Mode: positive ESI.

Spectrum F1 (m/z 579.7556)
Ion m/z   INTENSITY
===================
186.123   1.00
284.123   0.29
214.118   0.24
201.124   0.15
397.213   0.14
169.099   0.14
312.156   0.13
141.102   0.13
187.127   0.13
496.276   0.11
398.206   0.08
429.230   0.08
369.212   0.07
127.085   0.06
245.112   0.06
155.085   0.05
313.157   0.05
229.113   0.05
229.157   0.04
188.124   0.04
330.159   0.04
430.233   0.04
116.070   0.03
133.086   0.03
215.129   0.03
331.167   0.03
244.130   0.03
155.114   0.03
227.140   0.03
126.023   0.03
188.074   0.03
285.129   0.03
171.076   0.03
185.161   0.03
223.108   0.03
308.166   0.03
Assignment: Low-mass fragments fit 155.085 C12H11+, 141.102 C7H13N2O+. It comes off at 401 s.

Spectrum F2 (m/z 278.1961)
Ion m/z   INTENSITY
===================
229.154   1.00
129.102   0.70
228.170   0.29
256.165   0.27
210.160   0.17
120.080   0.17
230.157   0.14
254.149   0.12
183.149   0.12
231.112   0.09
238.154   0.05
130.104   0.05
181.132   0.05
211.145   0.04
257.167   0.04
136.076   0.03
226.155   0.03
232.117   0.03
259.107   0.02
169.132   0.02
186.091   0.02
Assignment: Low-mass fragments fit 129.102 C6H13N2O+. It comes off at 248 s.

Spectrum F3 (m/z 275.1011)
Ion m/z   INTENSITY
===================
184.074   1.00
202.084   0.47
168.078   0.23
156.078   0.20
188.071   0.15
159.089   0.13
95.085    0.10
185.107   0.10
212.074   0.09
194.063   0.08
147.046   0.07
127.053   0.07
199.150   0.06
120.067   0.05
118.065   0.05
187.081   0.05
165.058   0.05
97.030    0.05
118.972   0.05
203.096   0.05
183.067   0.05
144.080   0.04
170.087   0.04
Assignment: Low-mass fragments fit 118.065 C8H8N+, 95.085 C7H11+. It comes off at 499 s.

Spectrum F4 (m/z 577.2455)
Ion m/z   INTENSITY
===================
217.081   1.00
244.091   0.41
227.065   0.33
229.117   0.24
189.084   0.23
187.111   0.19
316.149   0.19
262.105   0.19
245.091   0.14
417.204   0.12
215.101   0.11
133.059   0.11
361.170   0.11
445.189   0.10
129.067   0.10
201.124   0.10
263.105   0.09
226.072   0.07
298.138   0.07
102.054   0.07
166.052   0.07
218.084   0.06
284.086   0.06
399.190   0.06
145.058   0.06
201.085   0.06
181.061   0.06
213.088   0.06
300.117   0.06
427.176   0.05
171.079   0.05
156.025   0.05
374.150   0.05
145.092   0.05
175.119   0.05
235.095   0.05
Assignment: Likely formula C22H36N6O12 ([M+H]+, ion C22H37N6O12+). Likely class: Carboxylic acids and derivatives. It comes off at 89 s.
Fragment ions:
  427.176 C13H27N6O10+
  374.150 C10H24N5O10+
  316.149 C13H22N3O6+
  300.117 C12H18N3O6+
  298.138 C13H20N3O5+
  284.086 C11H14N3O6+
  263.105 C18H15O2+
  245.091 C13H13N2O3+
  244.091 C9H14N3O5+
  235.095 C13H15O4+
  229.117 C10H17N2O4+
  227.065 C9H11N2O5+
  226.072 C11H8N5O+
  215.101 C9H15N2O4+
  213.088 C10H9N6+
  201.085 C8H13N2O4+
  187.111 C13H15O+
  181.061 C8H9N2O3+
  175.119 C6H15N4O2+
  171.079 C12H11O+
  133.059 C4H9N2O3+
  102.054 C4H8NO2+

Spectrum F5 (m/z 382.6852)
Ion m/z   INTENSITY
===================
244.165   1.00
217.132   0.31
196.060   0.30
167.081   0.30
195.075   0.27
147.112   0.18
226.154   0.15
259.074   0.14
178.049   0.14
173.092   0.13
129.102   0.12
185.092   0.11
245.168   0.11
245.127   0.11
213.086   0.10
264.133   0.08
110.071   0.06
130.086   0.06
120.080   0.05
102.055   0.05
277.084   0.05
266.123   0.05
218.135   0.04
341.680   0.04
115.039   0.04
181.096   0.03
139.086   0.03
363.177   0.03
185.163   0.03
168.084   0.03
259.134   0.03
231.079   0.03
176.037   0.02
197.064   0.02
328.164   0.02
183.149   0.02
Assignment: Low-mass fragments fit 147.112 C6H15N2O2+, 130.086 C6H12NO2+, 129.102 C6H13N2O+, 120.080 C8H10N+. It comes off at 225 s.

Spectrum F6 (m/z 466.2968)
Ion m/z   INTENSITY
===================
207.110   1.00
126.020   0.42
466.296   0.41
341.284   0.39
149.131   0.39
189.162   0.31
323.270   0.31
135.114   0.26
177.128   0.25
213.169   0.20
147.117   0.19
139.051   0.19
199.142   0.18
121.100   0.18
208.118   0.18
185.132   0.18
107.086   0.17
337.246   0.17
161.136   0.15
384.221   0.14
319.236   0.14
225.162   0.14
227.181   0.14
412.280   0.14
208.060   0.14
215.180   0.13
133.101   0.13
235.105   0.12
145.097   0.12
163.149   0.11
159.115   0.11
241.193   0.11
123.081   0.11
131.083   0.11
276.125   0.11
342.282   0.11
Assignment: The ion is C26H44NO4S+. This scan alone may not settle the call. It comes off at 457 s.

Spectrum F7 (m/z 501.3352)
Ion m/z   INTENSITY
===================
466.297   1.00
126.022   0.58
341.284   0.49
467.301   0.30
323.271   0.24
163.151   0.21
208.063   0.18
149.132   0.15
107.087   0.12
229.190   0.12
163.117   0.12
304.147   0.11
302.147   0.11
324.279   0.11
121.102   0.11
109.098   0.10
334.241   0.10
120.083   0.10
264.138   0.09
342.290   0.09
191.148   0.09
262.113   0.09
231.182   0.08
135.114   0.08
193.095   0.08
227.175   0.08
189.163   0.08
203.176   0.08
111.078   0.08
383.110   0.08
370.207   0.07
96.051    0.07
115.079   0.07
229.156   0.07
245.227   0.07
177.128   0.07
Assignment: [M+NH4]+ of C26H45NO5S; probably Taurolithocholic acid, CC(CCC(=O)NCCS(=O)(=O)O)C1CCC2C3CCC4CC(O)CCC4(C)C3CCC12C or a near isomer. Likely class: Steroids and steroid derivatives. It comes off at 535 s.
Candidates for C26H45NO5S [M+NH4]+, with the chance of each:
  Taurolithocholic acid, CC(CCC(=O)NCCS(=O)(=O)O)C1CCC2C3CCC4CC(O)CCC4(C)C3CCC12C: 0.26
  CC(CCC(=O)NCCS(=O)(=O)O)C1CCC2C3C(O)CC4CCCCC4(C)C3CCC12C: 0.15
  CC(CCC(=O)NCCS(=O)(=O)O)C1CCC2C3CCC4CC(O)CCC4(C)C3CC(C)C12: 0.07
  something else: 0.52
Fragment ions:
  466.297 C26H44NO4S+ (loss of H2O + NH3)
  334.241 C20H34N2S+•
  324.279 C24H36+•
  323.271 C24H35+
  229.190 C12H25N2O2+
  229.156 C16H21O+
  227.175 C12H23N2O2+
  208.063 C7H14NO4S+
  193.095 C10H13N2O2+
  189.163 C14H21+
  149.132 C11H17+
  126.022 C2H8NO3S+
  120.083 C5H14NS+

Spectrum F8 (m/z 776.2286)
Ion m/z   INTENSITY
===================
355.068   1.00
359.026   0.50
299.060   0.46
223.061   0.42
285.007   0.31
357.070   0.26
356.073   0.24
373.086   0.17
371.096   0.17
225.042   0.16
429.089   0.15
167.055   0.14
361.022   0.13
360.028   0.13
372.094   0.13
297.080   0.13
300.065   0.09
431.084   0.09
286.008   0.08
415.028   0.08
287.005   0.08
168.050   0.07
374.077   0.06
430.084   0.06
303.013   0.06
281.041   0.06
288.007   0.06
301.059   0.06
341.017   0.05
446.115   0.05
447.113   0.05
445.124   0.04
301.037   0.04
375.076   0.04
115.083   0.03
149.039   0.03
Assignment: Reads as siloxane background ion. It comes off at 667 s.

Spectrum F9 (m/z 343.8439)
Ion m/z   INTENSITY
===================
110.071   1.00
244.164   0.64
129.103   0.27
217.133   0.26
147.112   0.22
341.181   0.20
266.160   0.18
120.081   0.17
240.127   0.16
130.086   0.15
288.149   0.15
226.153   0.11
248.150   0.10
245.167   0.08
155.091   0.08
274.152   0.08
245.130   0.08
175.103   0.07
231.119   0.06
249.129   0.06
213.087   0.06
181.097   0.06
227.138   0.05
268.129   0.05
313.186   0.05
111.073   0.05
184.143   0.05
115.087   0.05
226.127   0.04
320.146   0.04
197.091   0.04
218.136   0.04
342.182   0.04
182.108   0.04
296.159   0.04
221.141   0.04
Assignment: Low-mass fragments fit 130.086 C6H12NO2+, 120.081 C8H10N+. It comes off at 162 s.

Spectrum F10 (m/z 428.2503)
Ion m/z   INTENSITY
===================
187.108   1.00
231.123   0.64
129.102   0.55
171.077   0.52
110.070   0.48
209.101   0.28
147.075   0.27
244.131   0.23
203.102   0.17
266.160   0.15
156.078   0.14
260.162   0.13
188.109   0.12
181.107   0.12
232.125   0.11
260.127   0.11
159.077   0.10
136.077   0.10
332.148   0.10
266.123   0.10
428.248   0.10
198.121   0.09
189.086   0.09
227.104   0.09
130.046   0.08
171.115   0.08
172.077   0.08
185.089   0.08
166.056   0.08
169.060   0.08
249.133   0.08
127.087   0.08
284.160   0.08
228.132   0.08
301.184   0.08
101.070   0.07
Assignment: Tentative composition C19H34N5O6+. This ion alone may not settle the call. It comes off at 123 s.
Fragment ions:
  428.248 C19H34N5O6+ precursor
  301.184 C13H25N4O4+
  284.160 C13H22N3O4+
  266.160 C12H20N5O2+
  266.123 C11H16N5O3+
  231.123 C12H15N4O+
  209.101 C8H17O6+
  203.102 C8H15N2O4+
  189.086 C7H13N2O4+
  187.108 C8H15N2O3+
  169.060 C7H9N2O3+
  159.077 C9H9N3+•
  129.102 C6H13N2O+
  101.070 C4H9N2O+

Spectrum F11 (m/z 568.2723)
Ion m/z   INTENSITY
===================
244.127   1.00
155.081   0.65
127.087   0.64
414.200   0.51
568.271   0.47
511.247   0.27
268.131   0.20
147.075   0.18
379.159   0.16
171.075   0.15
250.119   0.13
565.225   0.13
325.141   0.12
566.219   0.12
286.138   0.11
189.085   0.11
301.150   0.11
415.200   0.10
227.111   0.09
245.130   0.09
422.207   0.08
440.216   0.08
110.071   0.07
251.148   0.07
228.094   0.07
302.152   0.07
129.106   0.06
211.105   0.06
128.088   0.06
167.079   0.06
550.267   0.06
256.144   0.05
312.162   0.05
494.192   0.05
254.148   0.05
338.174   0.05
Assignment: Likely formula C24H37N7O9 ([M+H]+, ion C24H38N7O9+). Likely class: Polypeptides. It comes off at 99 s.
Candidates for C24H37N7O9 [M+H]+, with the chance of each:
  NCC(=O)N1CCCC1C(=O)N1CC(O)CC1C(=O)NCC(=O)N1CCCC1C(=O)NC(CCC(N)=O)C(=O)O (in silico): 0.11
  something else: 0.89
Fragment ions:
  568.271 C24H38N7O9+ precursor
  511.247 C22H35N6O8+ (loss of C2H3NO)
  414.200 C22H28N3O5+
  379.159 C17H23N4O6+
  268.131 C17H18NO2+
  256.144 C15H18N3O+
  254.148 C12H20N3O3+
  244.127 C8H16N6O3+•
  227.111 C8H19O7+
  171.075 C7H11N2O3+
  155.081 C7H11N2O2+
  147.075 C5H11N2O3+
  110.071 C5H8N3+

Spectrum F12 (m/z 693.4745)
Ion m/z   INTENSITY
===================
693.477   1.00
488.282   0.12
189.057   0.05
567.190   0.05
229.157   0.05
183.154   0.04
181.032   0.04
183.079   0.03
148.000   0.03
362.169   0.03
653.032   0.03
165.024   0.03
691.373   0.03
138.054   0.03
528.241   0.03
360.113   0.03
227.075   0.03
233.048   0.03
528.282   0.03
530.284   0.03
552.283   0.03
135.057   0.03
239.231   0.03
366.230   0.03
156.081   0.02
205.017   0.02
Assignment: Tentative composition C34H70NaO12+. This ion alone may not settle the call. It comes off at 539 s.

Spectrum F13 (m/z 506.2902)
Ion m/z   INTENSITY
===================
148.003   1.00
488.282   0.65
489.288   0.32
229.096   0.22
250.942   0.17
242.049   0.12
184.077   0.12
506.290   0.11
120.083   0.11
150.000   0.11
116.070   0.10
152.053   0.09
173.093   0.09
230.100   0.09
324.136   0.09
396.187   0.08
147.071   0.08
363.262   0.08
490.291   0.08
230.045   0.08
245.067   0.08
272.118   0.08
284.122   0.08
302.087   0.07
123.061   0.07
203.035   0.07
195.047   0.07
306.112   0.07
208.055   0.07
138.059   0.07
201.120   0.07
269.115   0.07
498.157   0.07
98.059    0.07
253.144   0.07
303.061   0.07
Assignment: [M+Na]+ of C26H45NO5S; probably Taurolithocholic acid, CC(CCC(=O)NCCS(=O)(=O)O)C1CCC2C3CCC4CC(O)CCC4(C)C3CCC12C or a near isomer. Likely class: Steroids and steroid derivatives. It comes off at 786 s.
Candidates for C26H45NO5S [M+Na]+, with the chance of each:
  Taurolithocholic acid, CC(CCC(=O)NCCS(=O)(=O)O)C1CCC2C3CCC4CC(O)CCC4(C)C3CCC12C: 0.26
  CC(CCC(=O)NCCS(=O)(=O)O)C1CCC2C3C(O)CC4CCCCC4(C)C3CCC12C: 0.13
  something else: 0.61
Fragment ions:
  506.290 C26H45NNaO5S+ precursor
  306.112 C14H21NNaO3S+
  195.047 C10H11O2S+
  184.077 C7H15NNaOS+
  173.093 C10H14NaO+
  152.053 C8H10NS+
  150.000 C7H4NOS+
  138.059 C4H12NO2S+
  120.083 C5H14NS+
  116.070 C5H10NO2+
  98.059 C5H8NO+

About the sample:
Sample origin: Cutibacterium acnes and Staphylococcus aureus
MS platform: maXis
Study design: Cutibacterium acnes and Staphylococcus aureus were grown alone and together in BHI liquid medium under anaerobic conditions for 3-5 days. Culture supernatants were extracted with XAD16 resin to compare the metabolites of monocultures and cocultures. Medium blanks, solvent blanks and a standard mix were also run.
Preparation in this study: Supernatant adsorbed on XAD16 resin (4 h shaking), eluted with methanol, freeze-dried, resuspended; UPLC C18 (Kinetex 50x2.1 mm), maXis Q-TOF, ESI positive.
Run details: material: culture supernatant XAD16 extract; medium: BHI liquid medium; setting: anaerobic culture; treatment: coculture; strain: KPA171202 and JE2; method: C18 reversed phase, ESI positive, maXis Q-TOF
Dataset: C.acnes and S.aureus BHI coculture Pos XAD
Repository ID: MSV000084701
